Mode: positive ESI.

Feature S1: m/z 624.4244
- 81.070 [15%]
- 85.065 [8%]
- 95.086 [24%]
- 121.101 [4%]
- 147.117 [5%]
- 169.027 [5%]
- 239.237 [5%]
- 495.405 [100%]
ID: Best ion formula, uncertain: C31H63NO9P+. (p = 0.54). It comes off at 6.9 min.
Peaks:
  495.405 C30H55O5+
  239.237 C16H31O+
  169.027 C4H10O5P+
  147.117 C11H15+
  95.086 C7H11+
  85.065 C5H9O+
  81.070 C6H9+

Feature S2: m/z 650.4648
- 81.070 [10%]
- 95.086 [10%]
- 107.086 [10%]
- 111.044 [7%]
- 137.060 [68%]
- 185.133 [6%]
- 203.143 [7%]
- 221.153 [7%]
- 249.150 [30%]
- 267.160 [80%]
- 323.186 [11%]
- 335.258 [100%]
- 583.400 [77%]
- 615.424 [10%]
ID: C37H64NO8+; most likely C37H60O8 as [M+NH4]+. No structure assigned. (p = 0.76). It comes off at 5.8 min.
Peaks:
  615.424 C37H59O7+ (H2O + NH3 lost)
  583.400 C36H55O6+ (CH9NO2 lost)
  335.258 C21H35O3+
  323.186 C18H27O5+
  267.160 C15H23O4+
  249.150 C15H21O3+
  221.153 C14H21O2+
  203.143 C14H19O+
  185.133 C14H17+
  137.060 C8H9O2+
  111.044 C6H7O2+
  107.086 C8H11+
  95.086 C7H11+
  81.070 C6H9+

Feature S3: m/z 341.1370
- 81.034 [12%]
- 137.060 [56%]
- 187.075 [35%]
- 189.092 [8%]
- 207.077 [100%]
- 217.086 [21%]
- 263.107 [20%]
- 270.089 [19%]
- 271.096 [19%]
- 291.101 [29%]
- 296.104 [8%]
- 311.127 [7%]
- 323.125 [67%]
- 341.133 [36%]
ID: Losses from the precursor: H2O to 323.125. Fragments with one fitting formula: 81.034 C5H5O+. It comes off at 1.7 min.

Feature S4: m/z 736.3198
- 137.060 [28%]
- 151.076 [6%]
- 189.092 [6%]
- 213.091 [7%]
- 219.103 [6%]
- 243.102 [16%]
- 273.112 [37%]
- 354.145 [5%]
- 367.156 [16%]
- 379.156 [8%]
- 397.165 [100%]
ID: Tentative formulas, best first: C36H50NO15+, score 0.49. Fragments with one fitting formula: 137.060 C8H9O2+. It comes off at 2.5 min.

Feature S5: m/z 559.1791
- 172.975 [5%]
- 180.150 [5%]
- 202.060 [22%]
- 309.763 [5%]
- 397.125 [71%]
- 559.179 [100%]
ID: Best ion formula, uncertain: C26H32NaO12+. (p = 0.83). It comes off at 2.4 min.
Chance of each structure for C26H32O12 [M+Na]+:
  CC(C)(O)CCc1c(OC2OC(CO)C(O)C(O)C2O)cc(O)c2c1OC(c1ccc(O)cc1)C(O)C2=O, p=7%
  CC(C)(O)CCc1c(OC2OC(CO)C(O)C(O)C2O)cc2c(c1O)C(=O)C(O)C(c1ccc(O)cc1)O2, p=3%
  none of these, p=90%
Peaks:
  559.179 precursor
  397.125 C20H22NaO7+
  202.060 C10H11NaO3+•

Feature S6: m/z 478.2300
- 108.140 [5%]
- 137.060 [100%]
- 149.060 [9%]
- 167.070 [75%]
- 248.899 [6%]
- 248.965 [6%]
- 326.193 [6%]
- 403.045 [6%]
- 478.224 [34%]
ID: Tentative formulas, best first: C21H36NO11+, score 0.38; C25H37ClN3O2S+, score 0.10. It comes off at 1.8 min.

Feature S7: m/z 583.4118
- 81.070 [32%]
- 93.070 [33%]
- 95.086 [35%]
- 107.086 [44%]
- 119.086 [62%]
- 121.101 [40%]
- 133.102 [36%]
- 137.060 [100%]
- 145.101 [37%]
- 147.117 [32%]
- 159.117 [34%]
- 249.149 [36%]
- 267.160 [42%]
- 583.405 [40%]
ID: Fragments with one fitting formula: 159.117 C12H15+, 147.117 C11H15+, 145.101 C11H13+, 133.102 C10H13+, 119.086 C9H11+, 107.086 C8H11+, 95.086 C7H11+, 93.070 C7H9+, 81.070 C6H9+. It comes off at 5.8 min.

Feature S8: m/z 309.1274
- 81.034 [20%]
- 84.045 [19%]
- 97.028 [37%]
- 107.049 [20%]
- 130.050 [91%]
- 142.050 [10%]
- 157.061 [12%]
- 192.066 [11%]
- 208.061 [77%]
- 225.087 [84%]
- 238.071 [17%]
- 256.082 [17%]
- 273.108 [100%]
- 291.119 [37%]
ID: Fragments with one fitting formula: 157.061 C6H9N2O3+, 142.050 C6H8NO3+, 130.050 C5H8NO3+, 107.049 C7H7O+, 97.028 C5H5O2+, 84.045 C4H6NO+, 81.034 C5H5O+. It comes off at 0.6 min.

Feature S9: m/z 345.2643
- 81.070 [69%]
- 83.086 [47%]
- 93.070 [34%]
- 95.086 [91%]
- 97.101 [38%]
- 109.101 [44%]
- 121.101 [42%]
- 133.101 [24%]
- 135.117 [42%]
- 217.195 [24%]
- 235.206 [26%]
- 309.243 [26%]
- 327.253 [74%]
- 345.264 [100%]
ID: A weak lead: MG 16:1;O, C19H36O5, [M+H]+. (p = 0.63). It comes off at 3.6 min.
Peaks:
  345.264 precursor
  327.253 C19H35O4+ (H2O lost)
  309.243 C19H33O3+ (2 H2O lost)
  235.206 C16H27O+
  217.195 C16H25+
  135.117 C10H15+
  133.101 C10H13+
  109.101 C8H13+
  97.101 C7H13+
  95.086 C7H11+
  93.070 C7H9+
  83.086 C6H11+
  81.070 C6H9+

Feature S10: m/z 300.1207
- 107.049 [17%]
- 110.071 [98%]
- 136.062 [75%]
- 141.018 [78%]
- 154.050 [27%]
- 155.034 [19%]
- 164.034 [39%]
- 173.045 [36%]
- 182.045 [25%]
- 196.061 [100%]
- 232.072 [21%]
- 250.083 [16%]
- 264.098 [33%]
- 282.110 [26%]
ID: Tentative formulas, best first: C12H18N3O6+, score 0.47. Losses from the precursor: H2O to 282.110. Fragments with one fitting formula: 154.050 C7H8NO3+, 141.018 C6H5O4+, 136.062 C5H6N5+, 110.071 C5H8N3+, 107.049 C7H7O+. It comes off at 1.1 min.

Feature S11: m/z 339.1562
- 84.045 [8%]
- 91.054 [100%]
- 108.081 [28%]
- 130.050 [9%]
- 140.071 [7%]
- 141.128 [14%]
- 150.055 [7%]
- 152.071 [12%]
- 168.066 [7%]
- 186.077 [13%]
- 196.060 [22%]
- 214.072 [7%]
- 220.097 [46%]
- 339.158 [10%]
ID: Tentative formulas, best first: C16H23N2O6+, score 0.53. If right, neutral C16H22N2O6, [M+H]+. If C16H23N2O6+: fragments: 220.097 C12H14NO3+, 214.072 C9H12NO5+, 196.060 C9H10NO4+, 186.077 C8H12NO4+, 168.066 C8H10NO3+, 152.071 C8H10NO2+, 150.055 C8H8NO2+, 141.128 C9H17O+, 140.071 C7H10NO2+, 130.050 C5H8NO3+, 108.081 C7H10N+, 91.054 C7H7+, 84.045 C4H6NO+. It comes off at 1.4 min.

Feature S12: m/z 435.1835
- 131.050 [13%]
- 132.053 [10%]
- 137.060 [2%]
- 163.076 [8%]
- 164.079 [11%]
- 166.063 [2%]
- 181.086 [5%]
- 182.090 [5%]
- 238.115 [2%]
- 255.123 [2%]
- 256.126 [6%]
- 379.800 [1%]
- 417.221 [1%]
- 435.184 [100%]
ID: Composition C17H32NaO11+; not identified further. Another ion of the same compound would help confirm this. It comes off at 1.8 min.

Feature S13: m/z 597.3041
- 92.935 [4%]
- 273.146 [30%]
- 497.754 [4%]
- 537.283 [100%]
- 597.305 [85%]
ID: C32H46NaO9+; most likely C32H46O9 as [M+Na]+. No structure assigned. (p = 0.78). It comes off at 4.1 min.
Chance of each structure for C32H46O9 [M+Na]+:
  Cucurbitacin A, CC(=O)OC(C)(C)C=CC(=O)C(C)(O)C1C(O)CC2(C)C3CC=C4C(CC(O)C(=O)C4(C)C)C3(CO)C(=O)CC12C, p=41%
  7beta-hydroxycucurbitacin B, CC(=O)OC(C)(C)C=CC(=O)C(C)(O)C1C(O)CC2(C)C3C(O)C=C4C(CC(O)C(=O)C4(C)C)C3(C)C(=O)CC12C, p=6%
  CC(=O)OC(C)(C)C=CC(=O)C(C)(O)C1C(O)CC2(C)C3CC=C4C(CC(=O)C(O)C4(C)C)C3(CO)C(=O)CC12C, p=4%
  CC(=O)OC(C)(C)C=CC(=O)C(C)(O)C1C(O)CC2(C)C3C(O)C=C4C(CC(=O)C(O)C4(C)C)C3(C)C(=O)CC12C, p=4%
  none of these, p=45%
Peaks:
  597.305 precursor
  537.283 C30H42NaO7+ (C2H4O2 lost)
  273.146 C15H22NaO3+

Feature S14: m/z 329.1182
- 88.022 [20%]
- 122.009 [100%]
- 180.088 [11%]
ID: Unknown. It comes off at 0.8 min.

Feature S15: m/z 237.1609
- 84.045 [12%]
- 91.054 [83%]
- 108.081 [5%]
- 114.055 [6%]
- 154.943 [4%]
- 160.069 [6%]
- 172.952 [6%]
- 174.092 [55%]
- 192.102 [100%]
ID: Tentative formulas, best first: C13H21N2O2+, score 0.42. Losses from the precursor: C2H7N to 192.102. Fragments with one fitting formula: 114.055 C5H8NO2+, 108.081 C7H10N+, 91.054 C7H7+, 84.045 C4H6NO+. It comes off at 2.3 min.

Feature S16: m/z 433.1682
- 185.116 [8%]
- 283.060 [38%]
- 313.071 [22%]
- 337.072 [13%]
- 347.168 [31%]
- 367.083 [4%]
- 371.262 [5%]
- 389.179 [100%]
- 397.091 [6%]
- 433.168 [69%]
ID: Best ion formula, uncertain: C17H30NaO11+. (p = 0.61). It comes off at 2.6 min.
Peaks:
  433.168 precursor
  389.179 C16H30NaO9+ (CO2 lost)
  347.168 C14H28NaO8+ (C3H2O3 lost)
  185.116 C8H18NaO3+

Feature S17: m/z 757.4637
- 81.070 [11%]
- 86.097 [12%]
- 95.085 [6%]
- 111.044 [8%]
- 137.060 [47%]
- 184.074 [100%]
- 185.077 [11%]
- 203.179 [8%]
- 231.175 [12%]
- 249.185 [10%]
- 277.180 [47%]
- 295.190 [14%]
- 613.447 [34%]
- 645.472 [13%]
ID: Tentative formulas, best first: C42H65N2O10+, score 0.16. Fragments with one fitting formula: 111.044 C6H7O2+, 95.085 C7H11+, 86.097 C5H12N+, 81.070 C6H9+. It comes off at 6.8 min.

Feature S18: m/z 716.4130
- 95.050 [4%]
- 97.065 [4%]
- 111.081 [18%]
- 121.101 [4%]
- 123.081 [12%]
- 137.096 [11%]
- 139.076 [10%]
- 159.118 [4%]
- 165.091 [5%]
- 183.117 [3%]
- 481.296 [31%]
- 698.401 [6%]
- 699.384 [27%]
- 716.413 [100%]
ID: Tentative formulas, best first: C38H58N3O10+, score 0.80. If C38H58N3O10+: fragment formulas: 699.384 C38H55N2O10+, 698.401 C38H56N3O9+, 481.296 C30H41O5+, 183.117 C14H15+, 165.091 C10H13O2+, 159.118 C12H15+, 139.076 C8H11O2+, 137.096 C9H13O+, 123.081 C8H11O+, 111.081 C7H11O+, 97.065 C6H9O+, 95.050 C6H7O+. Losses from the precursor: NH3 to 699.384, H2O to 698.401. It comes off at 3.1 min.

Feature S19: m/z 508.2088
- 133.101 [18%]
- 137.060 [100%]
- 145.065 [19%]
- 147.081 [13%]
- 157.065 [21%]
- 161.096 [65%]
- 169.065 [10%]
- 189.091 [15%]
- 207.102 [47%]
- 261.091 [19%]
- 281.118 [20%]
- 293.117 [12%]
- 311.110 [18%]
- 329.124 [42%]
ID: Fragments with one fitting formula: 133.101 C10H13+. It comes off at 2.5 min.

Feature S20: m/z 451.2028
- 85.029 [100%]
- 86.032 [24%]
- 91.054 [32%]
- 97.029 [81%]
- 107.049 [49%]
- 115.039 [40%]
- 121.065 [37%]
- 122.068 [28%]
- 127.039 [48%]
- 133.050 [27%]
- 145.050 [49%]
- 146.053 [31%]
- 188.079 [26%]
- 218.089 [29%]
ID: Fragments with one fitting formula: 145.050 C6H9O4+, 127.039 C6H7O3+, 121.065 C8H9O+, 115.039 C5H7O3+, 107.049 C7H7O+, 97.029 C5H5O2+, 91.054 C7H7+, 85.029 C4H5O2+. It comes off at 1.6 min.

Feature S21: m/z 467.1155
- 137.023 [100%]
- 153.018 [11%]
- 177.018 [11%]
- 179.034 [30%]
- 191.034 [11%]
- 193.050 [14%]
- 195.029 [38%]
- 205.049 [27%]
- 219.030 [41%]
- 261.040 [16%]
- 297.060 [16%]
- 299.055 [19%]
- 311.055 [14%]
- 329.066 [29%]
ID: Tentative formulas, best first: C19H24NaO12+, score 0.13. It comes off at 1.9 min.

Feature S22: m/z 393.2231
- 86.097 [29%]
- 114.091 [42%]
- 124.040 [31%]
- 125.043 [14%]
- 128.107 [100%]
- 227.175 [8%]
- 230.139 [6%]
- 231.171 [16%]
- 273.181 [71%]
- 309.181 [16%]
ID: C17H33N2O8+; most likely C17H32N2O8 as [M+H]+. No structure assigned. (p = 0.85). It comes off at 2.2 min.
Peaks:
  309.181 C16H25N2O4+ (CH8O4 lost)
  273.181 C13H25N2O4+
  231.171 C11H23N2O3+
  230.139 C11H20NO4+
  227.175 C12H23N2O2+
  128.107 C7H14NO+
  124.040 C6H6NO2+
  114.091 C6H12NO+
  86.097 C5H12N+

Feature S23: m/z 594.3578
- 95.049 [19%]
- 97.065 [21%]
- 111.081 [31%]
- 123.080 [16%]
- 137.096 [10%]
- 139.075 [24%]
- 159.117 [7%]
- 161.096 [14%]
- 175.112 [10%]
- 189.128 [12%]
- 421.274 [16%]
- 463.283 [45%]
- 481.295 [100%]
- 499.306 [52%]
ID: Tentative formulas, best first: C31H52N3O6S+, score 0.49. Fragments with one fitting formula: 159.117 C12H15+, 137.096 C9H13O+, 123.080 C8H11O+, 111.081 C7H11O+, 97.065 C6H9O+, 95.049 C6H7O+. It comes off at 4.4 min.

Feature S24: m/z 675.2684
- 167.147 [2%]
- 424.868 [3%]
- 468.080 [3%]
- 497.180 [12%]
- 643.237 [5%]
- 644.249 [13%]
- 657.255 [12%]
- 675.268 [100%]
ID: Tentative formulas, best first: C34H43O14+, score 0.58. If right, neutral C34H42O14, [M+H]+. If C34H43O14+: fragment formulas: 657.255 C34H41O13+, 643.237 C33H39O13+, 497.180 C27H29O9+. It comes off at 4.7 min.

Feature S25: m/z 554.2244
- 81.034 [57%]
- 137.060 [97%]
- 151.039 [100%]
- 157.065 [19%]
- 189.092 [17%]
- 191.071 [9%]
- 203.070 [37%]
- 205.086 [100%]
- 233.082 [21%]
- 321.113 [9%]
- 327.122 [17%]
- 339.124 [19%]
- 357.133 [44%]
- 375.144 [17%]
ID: [M+NH4]+ of C26H32O12; a weak lead is COc1cc(C2OCC(C(=O)c3ccc(OC4OC(CO)C(O)C(O)C4O)c(OC)c3)C2CO)ccc1O or something close to it. (p = 0.50). It comes off at 2.4 min.
Chance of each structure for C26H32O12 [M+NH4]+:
  1-Hydroxypinoresinol 1-O-glucoside, COc1cc(C2OCC3(OC4OC(CO)C(O)C(O)C4O)C(c4ccc(O)c(OC)c4)OCC23)ccc1O, p=28%
  COc1cc(C2OCC(C(=O)c3ccc(OC4OC(CO)C(O)C(O)C4O)c(OC)c3)C2CO)ccc1O, p=10%
  4beta-[(beta-glucopyranosyl)hydroxy]-pinoresinol, COc1cc(C2OC(OC3OC(CO)C(O)C(O)C3O)C3C(c4ccc(O)c(OC)c4)OCC23)ccc1O, p=4%
  COc1cc(C(=O)C2COC(c3ccc(OC4OC(CO)C(O)C(O)C4O)c(OC)c3)C2CO)ccc1O, p=4%
  none of these, p=54%
Peaks:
  375.144 C20H23O7+
  357.133 C20H21O6+
  327.122 C19H19O5+
  233.082 C13H13O4+
  205.086 C12H13O3+
  203.070 C12H11O3+
  191.071 C11H11O3+
  189.092 C12H13O2+
  157.065 C11H9O+
  151.039 C8H7O3+
  137.060 C8H9O2+
  81.034 C5H5O+

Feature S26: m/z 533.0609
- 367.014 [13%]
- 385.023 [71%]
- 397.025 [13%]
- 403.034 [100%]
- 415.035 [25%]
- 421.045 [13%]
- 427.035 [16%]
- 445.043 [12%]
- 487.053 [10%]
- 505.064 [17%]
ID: Tentative formulas, best first: C14H22NaO20+, score 0.58; C20H21O15S+, score 0.20. If right, neutral C14H22O20, [M+Na]+. If C14H22NaO20+: peaks explained: 505.064 C13H22NaO19+, 487.053 C13H20NaO18+, 445.043 C11H18NaO17+, 421.045 C9H18NaO17+, 397.025 C12H13O15+, 385.023 C9H14NaO15+, 367.014 C11H11O14+. It comes off at 2.3 min.

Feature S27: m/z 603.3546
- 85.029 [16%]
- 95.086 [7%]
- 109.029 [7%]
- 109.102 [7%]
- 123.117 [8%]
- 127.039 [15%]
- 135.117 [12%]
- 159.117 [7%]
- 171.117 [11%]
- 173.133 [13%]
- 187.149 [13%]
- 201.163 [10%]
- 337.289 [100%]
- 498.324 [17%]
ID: Tentative formulas, best first: C34H51O9+, score 0.73. If right, neutral C34H50O9, [M+H]+. If C34H51O9+: fragment formulas: 337.289 C25H37+, 187.149 C14H19+, 173.133 C13H17+, 171.117 C13H15+, 159.117 C12H15+, 135.117 C10H15+, 127.039 C6H7O3+, 123.117 C9H15+, 109.102 C8H13+, 109.029 C6H5O2+, 95.086 C7H11+, 85.029 C4H5O2+. It comes off at 3.3 min.

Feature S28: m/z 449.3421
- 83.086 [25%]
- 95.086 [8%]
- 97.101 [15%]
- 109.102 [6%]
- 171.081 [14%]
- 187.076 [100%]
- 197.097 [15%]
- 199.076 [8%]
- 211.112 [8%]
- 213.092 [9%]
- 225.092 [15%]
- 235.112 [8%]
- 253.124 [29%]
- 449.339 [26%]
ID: Best ion formula, uncertain: C31H45O2+. (p = 0.88). It comes off at 6.3 min.
Chance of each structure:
  CC(=CCC1=C(C)C(=O)c2ccccc2C1=O)CCC=C(C)CCCC(C)CCCC(C)C as [M+H]+, p=30%
  CC1=C(C=CC(C)(O)CCCC(C)CCCC(C)CCCC(C)C)C(=O)c2ccccc2C1=O as [M+H-H2O]+, p=4%
  none of these, p=66%
Peaks:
  449.339 precursor
  235.112 C17H15O+
  225.092 C15H13O2+
  213.092 C14H13O2+
  211.112 C15H15O+
  199.076 C13H11O2+
  197.097 C14H13O+
  187.076 C12H11O2+
  171.081 C12H11O+
  109.102 C8H13+
  97.101 C7H13+
  95.086 C7H11+
  83.086 C6H11+

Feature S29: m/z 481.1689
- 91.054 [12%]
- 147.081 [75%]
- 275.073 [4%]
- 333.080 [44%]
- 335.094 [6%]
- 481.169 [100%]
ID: Tentative formulas, best first: C21H30NaO11+, score 0.82. If right, neutral C21H30O11, [M+Na]+. If C21H30NaO11+: main product ions: 335.094 C11H20NaO10+, 333.080 C11H18NaO10+, 275.073 C9H16NaO8+, 147.081 C10H11O+, 91.054 C7H7+. It comes off at 2.5 min.

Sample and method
Species: Cucumis melo
Mass spectrometer: Q Exactive
Preparation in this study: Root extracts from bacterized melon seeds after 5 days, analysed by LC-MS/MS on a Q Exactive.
Setting: root position: inicio
Treatment: uninoculated control
Material: seed root
Time: 5 days
Title: Bacterized roots 3
Keywords: bacterial interactions
